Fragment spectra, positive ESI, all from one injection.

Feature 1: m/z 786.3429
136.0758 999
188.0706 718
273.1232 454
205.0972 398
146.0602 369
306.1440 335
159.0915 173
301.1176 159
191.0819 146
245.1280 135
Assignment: Small ions: 159.0915 C10H11N2+. Elutes at 2.6 min.

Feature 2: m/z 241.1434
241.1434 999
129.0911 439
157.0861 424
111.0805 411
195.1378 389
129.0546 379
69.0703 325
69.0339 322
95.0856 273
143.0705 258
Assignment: Losses from the precursor: CH2O2 to 195.1378, C6H10O4 to 95.0856. Small ions: 95.0856 C7H11+, 69.0703 C5H9+, 69.0339 C4H5O+. Elutes at 2.6 min.

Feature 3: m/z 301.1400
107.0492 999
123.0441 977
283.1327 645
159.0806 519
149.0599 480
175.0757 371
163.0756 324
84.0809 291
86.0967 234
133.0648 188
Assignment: Small ions: 86.0967 C5H12N+, 84.0809 C5H10N+. Elutes at 2.6 min.

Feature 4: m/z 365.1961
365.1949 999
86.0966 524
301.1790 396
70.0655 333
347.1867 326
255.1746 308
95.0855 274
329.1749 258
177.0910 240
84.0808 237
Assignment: Ranked ion formulas (unconfirmed): C21H25N4O2+, score 0.20. Losses from the precursor: H2O to 347.1867, 2 H2O to 329.1749, CH2O2 + H2O to 301.1790. Small ions: 95.0855 C7H11+, 86.0966 C5H12N+, 84.0808 C5H10N+, 70.0655 C4H8N+. Elutes at 2.6 min.

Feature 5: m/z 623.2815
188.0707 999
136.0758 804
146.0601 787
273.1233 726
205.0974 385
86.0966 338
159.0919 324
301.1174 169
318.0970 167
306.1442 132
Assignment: Best ion formula, uncertain: C31H39N6O8+. Elutes at 2.6 min.
Fragment ions: 86.0966 C5H12N+; 136.0758 C8H10NO+; 146.0601 C9H8NO+; 159.0919 C10H11N2+; 188.0707 C11H10NO2+; 205.0974 C11H13N2O2+; 273.1233 C15H17N2O3+; 301.1174 C16H17N2O4+; 306.1442 C15H20N3O4+

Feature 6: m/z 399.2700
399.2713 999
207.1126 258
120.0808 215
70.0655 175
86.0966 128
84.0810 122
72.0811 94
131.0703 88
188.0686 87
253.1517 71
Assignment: Small ions: 120.0808 C8H10N+, 86.0966 C5H12N+, 84.0810 C5H10N+, 72.0811 C4H10N+, 70.0655 C4H8N+. Elutes at 2.6 min.

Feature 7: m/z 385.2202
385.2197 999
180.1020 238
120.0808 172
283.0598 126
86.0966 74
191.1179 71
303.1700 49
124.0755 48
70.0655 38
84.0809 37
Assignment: Small ions: 120.0808 C8H10N+, 86.0966 C5H12N+, 84.0809 C5H10N+, 70.0655 C4H8N+. Elutes at 2.6 min.

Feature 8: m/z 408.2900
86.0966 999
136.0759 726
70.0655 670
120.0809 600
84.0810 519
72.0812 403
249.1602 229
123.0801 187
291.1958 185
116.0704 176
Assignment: Ranked ion formulas (unconfirmed): C27H38NO2+, score 0.63. If right, neutral C27H37NO2, [M+H]+. Under C27H38NO2+: peaks explained: 136.0759 C8H10NO+, 123.0801 C8H11O+, 120.0809 C8H10N+, 116.0704 C5H10NO2+, 86.0966 C5H12N+, 84.0810 C5H10N+, 72.0812 C4H10N+, 70.0655 C4H8N+. Elutes at 2.6 min.

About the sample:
Source: Mus musculus
Instrument: Q Exactive
Preparation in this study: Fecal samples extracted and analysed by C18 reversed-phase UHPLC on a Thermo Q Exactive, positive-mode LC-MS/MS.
This injection: medium: regular chow diet; treatment: sleep disruption; method: C18 RP UHPLC, Q Exactive, positive mode; strain: C57BL/6N; time: day 4 of sleep disruption; latitude and longitude as deposited: 42.06 N, 87.67 W; material: feces
Dataset: ONR MouseStudy
